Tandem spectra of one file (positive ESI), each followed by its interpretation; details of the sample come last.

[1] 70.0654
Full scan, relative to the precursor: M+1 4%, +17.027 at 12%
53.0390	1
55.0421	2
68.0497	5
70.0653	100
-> The ion is C4H8N+. tR 7.8 min. Collision energy 30.

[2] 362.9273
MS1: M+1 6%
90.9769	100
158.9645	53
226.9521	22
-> Likely inorganic or metal-containing ion. tR 7.9 min. Collision energy 30.

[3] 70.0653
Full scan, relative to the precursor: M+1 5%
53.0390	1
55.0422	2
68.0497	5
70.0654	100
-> The ion is C4H8N+. tR 7.9 min. Collision energy 30.

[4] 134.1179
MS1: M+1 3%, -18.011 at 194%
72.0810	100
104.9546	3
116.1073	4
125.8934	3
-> C6H16NO2+; most likely C6H15NO2 as [M+H]+. No structure assigned. tR 7.7 min. Collision energy 30.
Possible structures for C6H15NO2 [M+H]+ (probability): 1-(3-hydroxypropylamino)propan-2-ol, CC(O)CNCCCO (in silico), p=9%; 2-(2-(Dimethylamino)ethoxy)ethanol, CN(C)CCOCCO, p=4%; not listed, p=87%
Peaks: 116.1073: C6H14NO+ loss of H2O; 72.0810: C4H10N+ loss of C2H6O2

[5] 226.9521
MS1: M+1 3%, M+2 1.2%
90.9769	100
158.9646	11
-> Probably not a sample metabolite as such: salt cluster ion, C3H3O6Na4+. tR 7.8 min. Collision energy 30.

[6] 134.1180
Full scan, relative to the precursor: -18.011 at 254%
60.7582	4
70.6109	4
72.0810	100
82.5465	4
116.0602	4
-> C6H16NO2+; most likely C6H15NO2 as [M+H]+. No structure assigned. This scan alone may not settle the call. tR 7.7 min. Collision energy 30.
Peaks: 72.0810: C4H10N+ loss of C2H6O2

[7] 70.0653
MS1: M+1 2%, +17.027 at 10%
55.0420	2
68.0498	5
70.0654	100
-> The ion is C4H8N+. tR 7.9 min. Collision energy 30.

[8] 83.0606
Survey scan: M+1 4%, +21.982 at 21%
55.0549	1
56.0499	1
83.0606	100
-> C4H7N2+; most likely C4H6N2 as [M+H]+. No structure assigned. tR 7.7 min. Collision energy 30.
Possible structures for C4H6N2 [M+H]+ (probability): Fomepizole, Cc1cn[nH]c1, p=35%; 4-methylimidazole, Cc1cnc[nH]1, p=5%; N-methylpyrazole, Cn1cccn1, p=4%; 5-methyl-1H-pyrazole, Cc1ccn[nH]1, p=3%; 1-Methylimidazole, Cn1ccnc1, p=3%; not listed, p=50%
Peaks: 83.0606: C4H7N2+ (precursor); 56.0499: C3H6N+ loss of HCN

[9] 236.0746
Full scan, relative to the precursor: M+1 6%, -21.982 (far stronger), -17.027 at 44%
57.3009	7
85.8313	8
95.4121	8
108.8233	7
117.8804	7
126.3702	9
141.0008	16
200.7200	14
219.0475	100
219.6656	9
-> Best ion formula, uncertain: C12H14NO2S+. tR 7.7 min. Collision energy 30.
Peaks: 219.0475: C12H11O2S+ loss of NH3; 141.0008: C6H5O2S+ loss of C6H9N

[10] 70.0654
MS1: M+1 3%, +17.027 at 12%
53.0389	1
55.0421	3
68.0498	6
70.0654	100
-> The ion is C4H8N+. May be an in-source fragment. tR 7.7 min. Collision energy 30.

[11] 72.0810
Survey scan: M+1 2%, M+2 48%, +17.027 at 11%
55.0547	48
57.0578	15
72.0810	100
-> Best ion formula, uncertain: C4H10N+. tR 7.7 min. Collision energy 30.
Peaks: 72.0810: C4H10N+ (precursor); 55.0547: C4H7+ loss of NH3

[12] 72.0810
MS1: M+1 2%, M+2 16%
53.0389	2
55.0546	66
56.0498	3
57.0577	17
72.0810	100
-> The ion is C4H10N+. tR 7.9 min. Collision energy 30.
Peaks: 72.0810: C4H10N+ (precursor); 56.0498: C3H6N+ loss of CH4; 55.0546: C4H7+ loss of NH3

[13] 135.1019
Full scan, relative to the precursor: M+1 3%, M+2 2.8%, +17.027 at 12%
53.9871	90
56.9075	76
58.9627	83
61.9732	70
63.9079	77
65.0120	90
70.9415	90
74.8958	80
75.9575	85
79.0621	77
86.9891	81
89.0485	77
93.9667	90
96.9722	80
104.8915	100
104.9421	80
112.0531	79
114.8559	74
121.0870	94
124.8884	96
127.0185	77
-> The ion is C6H15O3+. This scan alone may not settle the call. Much of the strong signal is not assigned to this ion. tR 7.7 min. Collision energy 30.

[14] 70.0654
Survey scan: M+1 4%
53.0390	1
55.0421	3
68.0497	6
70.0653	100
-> The ion is C4H8N+. tR 7.7 min. Collision energy 30.

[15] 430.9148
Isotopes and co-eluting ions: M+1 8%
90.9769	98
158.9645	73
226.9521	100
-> Probably not a sample metabolite as such: salt cluster ion, C6H6O12Na7+. tR 7.9 min. Collision energy 30.

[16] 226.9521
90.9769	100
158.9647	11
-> Probably not a sample metabolite as such: salt cluster ion, C3H3O6Na4+. tR 7.8 min. Collision energy 30.

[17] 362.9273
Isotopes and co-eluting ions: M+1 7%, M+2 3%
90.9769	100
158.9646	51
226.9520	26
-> Likely inorganic or metal-containing ion. tR 7.9 min. Collision energy 30.

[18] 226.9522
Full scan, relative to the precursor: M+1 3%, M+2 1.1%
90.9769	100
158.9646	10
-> Probably not a sample metabolite as such: salt cluster ion, C3H3O6Na4+. tR 7.9 min. Collision energy 30.

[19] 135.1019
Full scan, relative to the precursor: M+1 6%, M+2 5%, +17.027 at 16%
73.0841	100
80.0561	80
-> Best ion formula, uncertain: C6H15O3+. This scan alone may not settle the call. Much of the strong signal is not assigned to this ion. tR 7.7 min. Collision energy 30.

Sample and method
Organism or sample type: Homo sapiens
Instrument: Thermo Q Exactive Plus Orbitrap
Sample metadata: material: jejunum lumen supernatant; method: HILIC, positive mode; time: time point 20; factor: Time point 20
Dataset: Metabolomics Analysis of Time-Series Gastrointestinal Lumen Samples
